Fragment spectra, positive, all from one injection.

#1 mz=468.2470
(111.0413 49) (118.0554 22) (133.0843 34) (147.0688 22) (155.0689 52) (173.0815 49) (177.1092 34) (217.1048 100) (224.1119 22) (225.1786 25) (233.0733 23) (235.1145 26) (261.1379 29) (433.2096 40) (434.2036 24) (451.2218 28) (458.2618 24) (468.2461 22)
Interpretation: Ion formula C20H38NO11+; adduct and structure open. This scan alone may not settle the call. Some main peaks are unassigned, so the spectrum may be mixed. RT = 3.5 min

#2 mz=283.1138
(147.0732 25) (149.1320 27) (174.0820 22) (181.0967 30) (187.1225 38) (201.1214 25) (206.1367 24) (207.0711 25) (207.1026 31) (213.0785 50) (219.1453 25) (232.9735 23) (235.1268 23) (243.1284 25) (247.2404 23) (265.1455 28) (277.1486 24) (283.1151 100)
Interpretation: No confident match or formula. RT = 2.5 min

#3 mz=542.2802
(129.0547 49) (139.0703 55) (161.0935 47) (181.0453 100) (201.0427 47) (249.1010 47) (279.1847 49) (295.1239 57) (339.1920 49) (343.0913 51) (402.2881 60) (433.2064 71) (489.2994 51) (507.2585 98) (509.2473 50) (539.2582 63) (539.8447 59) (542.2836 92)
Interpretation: Ion formula C23H44NO13+; adduct and structure open. Likely class: Glycerolipids. This scan alone may not settle the call. Confidence 0.98. RT = 3.5 min.
Peak formulas, by exact mass: 129.0547 C6H9O3+; 402.2881 C21H40NO6+; 433.2064 C20H33O10+; 542.2836 C23H44NO13+ (precursor)

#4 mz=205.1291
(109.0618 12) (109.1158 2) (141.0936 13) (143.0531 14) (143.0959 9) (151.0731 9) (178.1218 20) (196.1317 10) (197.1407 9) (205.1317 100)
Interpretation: Ion formula probably C10H18N2NaO+. This scan alone may not settle the call. RT = 3.4 min

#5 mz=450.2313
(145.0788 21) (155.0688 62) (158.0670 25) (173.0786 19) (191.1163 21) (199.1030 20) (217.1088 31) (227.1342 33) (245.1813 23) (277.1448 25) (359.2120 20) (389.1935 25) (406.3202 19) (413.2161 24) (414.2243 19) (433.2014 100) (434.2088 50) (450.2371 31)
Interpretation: Ion formula probably C20H36NO10+. This scan alone may not settle the call. RT = 4.2 min

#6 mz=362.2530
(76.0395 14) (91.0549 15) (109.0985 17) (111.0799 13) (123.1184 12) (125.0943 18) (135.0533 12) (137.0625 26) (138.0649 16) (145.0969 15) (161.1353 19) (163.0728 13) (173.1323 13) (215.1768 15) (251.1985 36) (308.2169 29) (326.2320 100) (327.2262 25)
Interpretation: Ion formula probably C18H36NO6+. This scan alone may not settle the call. Confidence 0.77. RT = 3.3 min.
Peak formulas, by exact mass: 76.0395 C2H6NO2+; 91.0549 C7H7+; 111.0799 C7H11O+; 173.1323 C13H17+; 251.1985 C16H27O2+; 326.2320 C18H32NO4+ loss of 2 H2O

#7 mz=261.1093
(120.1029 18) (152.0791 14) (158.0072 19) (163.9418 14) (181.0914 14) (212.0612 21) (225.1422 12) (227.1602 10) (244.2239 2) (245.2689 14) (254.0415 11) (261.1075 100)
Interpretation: Ion formula probably C13H18NaO4+. This scan alone may not settle the call. RT = 4.2 min

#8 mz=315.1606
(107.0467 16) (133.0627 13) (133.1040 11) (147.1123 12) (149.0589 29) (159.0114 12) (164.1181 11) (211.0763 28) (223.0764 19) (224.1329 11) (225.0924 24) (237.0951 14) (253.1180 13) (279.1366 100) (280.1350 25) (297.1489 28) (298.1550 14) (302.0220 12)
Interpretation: Ion formula probably C19H23O4+. Confidence 0.80. RT = 3.5 min.
Peak formulas, by exact mass: 149.0589 C9H9O2+; 211.0763 C14H11O2+; 225.0924 C15H13O2+ loss of C4H10O2; 279.1366 C19H19O2+ loss of 2 H2O; 297.1489 C19H21O3+ loss of H2O

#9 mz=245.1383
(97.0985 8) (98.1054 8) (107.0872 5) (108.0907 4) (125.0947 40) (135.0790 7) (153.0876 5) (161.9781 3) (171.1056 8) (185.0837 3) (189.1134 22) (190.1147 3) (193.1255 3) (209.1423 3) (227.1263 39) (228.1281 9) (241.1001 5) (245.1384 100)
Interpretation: Ion formula probably C12H21O5+. This scan alone may not settle the call. Confidence 0.89. RT = 3.1 min.
Peak formulas, by exact mass: 125.0947 C8H13O+; 135.0790 C9H11O+; 189.1134 C9H17O4+ loss of C3H4O; 227.1263 C12H19O4+ loss of H2O; 245.1384 C12H21O5+ (precursor)

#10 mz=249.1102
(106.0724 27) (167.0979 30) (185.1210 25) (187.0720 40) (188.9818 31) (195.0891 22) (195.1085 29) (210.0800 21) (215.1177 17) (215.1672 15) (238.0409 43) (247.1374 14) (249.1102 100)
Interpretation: Ion formula probably C14H17O4+. This scan alone may not settle the call. Some main peaks are unassigned, so the spectrum may be mixed. RT = 2.8 min

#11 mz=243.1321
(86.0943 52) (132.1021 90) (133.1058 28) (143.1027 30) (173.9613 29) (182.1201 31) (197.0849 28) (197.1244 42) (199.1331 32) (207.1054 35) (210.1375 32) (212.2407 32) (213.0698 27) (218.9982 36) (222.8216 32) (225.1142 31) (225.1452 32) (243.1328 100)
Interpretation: Ion formula probably C11H19N2O4+. This scan alone may not settle the call. Some main peaks are unassigned, so the spectrum may be mixed. RT = 2.5 min

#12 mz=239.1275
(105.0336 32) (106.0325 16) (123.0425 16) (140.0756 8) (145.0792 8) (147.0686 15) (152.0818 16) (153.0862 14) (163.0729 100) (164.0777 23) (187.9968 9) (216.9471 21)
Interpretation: Ion formula C13H19O4+; adduct and structure open. This scan alone may not settle the call. Some main peaks are unassigned, so the spectrum may be mixed. RT = 4.1 min

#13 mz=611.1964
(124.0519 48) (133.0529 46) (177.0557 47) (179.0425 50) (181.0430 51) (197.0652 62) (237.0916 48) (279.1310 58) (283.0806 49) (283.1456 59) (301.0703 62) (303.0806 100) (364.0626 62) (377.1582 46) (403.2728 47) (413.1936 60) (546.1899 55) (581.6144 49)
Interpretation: Likely Hesperidin, COc1ccc(C2CC(=O)c3c(O)cc(OC4OC(COC5OC(C)C(O)C(O)C5O)C(O)C(O)C4O)cc3O2)cc1O or a close isomer (C28H34O15, [M+H]+). RT = 3.3 min

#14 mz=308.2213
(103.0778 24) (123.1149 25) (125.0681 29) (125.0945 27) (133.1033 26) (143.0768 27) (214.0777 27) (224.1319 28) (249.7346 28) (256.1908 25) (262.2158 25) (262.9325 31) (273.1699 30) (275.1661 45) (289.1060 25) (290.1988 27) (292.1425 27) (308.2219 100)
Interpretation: Ion formula probably C18H30NO3+. Some main peaks are unassigned, so the spectrum may be mixed. RT = 3.8 min

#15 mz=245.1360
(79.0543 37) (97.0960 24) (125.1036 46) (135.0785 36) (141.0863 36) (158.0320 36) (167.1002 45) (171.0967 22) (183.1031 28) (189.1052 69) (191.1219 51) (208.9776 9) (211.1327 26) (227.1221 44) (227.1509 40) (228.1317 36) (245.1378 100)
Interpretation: Ion formula probably C12H21O5+. This scan alone may not settle the call. Some main peaks are unassigned, so the spectrum may be mixed. RT = 3.0 min

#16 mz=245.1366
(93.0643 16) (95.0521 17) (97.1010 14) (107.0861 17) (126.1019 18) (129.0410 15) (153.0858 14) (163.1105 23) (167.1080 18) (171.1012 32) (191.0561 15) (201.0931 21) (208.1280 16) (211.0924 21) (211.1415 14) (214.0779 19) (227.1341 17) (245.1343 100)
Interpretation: Small ions: 107.0861 C8H11+, 97.1010 C7H13+. RT = 3.0 min

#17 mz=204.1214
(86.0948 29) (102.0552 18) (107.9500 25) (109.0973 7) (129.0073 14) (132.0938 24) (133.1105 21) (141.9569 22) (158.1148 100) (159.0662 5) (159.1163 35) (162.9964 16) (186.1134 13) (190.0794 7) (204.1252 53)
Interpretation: Neutral losses: CH2O2 to 158.1148. Small ions: 102.0552 C4H8NO2+. RT = 2.7 min

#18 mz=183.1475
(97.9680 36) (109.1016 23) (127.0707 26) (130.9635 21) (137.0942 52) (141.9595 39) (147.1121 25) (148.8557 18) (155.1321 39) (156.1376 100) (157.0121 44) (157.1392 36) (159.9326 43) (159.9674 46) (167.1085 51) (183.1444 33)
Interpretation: Ion formula C10H19N2O+; adduct and structure open. This scan alone may not settle the call. Some main peaks are unassigned, so the spectrum may be mixed. RT = 4.1 min

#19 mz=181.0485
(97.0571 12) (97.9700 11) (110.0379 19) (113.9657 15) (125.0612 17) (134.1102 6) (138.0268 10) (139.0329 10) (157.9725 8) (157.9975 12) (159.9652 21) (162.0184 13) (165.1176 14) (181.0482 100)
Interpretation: Ion formula probably C9H9O4+. This scan alone may not settle the call. Some main peaks are unassigned, so the spectrum may be mixed. RT = 2.9 min

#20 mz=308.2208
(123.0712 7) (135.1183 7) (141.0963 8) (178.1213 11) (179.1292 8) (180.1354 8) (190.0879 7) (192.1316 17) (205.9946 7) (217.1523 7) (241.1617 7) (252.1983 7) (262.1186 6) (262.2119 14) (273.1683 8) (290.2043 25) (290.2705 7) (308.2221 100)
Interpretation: Ion formula probably C18H30NO3+. This scan alone may not settle the call. RT = 3.8 min

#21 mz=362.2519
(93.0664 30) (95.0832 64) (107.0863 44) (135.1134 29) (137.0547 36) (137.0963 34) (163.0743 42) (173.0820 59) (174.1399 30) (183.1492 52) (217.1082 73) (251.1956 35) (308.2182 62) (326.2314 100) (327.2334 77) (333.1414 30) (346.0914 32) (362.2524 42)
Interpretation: Ion formula probably C18H36NO6+. This scan alone may not settle the call. Some main peaks are unassigned, so the spectrum may be mixed. RT = 3.4 min

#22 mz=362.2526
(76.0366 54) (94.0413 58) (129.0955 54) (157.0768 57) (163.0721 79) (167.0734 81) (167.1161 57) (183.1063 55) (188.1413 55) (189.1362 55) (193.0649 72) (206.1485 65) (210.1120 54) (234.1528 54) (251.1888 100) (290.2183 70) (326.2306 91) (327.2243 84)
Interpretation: Ion formula probably C18H36NO6+. This scan alone may not settle the call. Some main peaks are unassigned, so the spectrum may be mixed. RT = 3.5 min

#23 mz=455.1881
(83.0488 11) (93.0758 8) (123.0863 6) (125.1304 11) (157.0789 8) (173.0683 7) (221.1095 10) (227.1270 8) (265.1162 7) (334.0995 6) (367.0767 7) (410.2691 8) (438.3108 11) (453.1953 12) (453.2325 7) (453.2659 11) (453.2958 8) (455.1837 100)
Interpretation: Ion formula C20H32NaO10+; adduct and structure open. Another ion of the same compound would help confirm this. RT = 4.2 min

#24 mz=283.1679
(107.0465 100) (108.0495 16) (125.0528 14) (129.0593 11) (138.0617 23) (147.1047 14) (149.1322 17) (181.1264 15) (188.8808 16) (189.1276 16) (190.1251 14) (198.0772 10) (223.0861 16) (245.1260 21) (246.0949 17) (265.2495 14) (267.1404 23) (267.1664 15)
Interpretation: Ion formula probably C19H23O2+. This scan alone may not settle the call. Some main peaks are unassigned, so the spectrum may be mixed. RT = 3.7 min

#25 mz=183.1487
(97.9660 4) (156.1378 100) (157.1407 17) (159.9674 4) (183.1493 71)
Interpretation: Likely formula C10H18N2O ([M+H]+, ion C10H19N2O+). This scan alone may not settle the call. Confidence 0.91. RT = 3.4 min.
Peak formulas, by exact mass: 156.1378 C9H18NO+ loss of HCN; 183.1493 C10H19N2O+ (precursor)

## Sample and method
Organism or sample type: Homo sapiens
MS platform: maXis
Sample: time: week 9; clinical group: healthy; method: C18 positive ESI, maXis Q-TOF; treatment: personal products resumed; material: skin swab, Face
Data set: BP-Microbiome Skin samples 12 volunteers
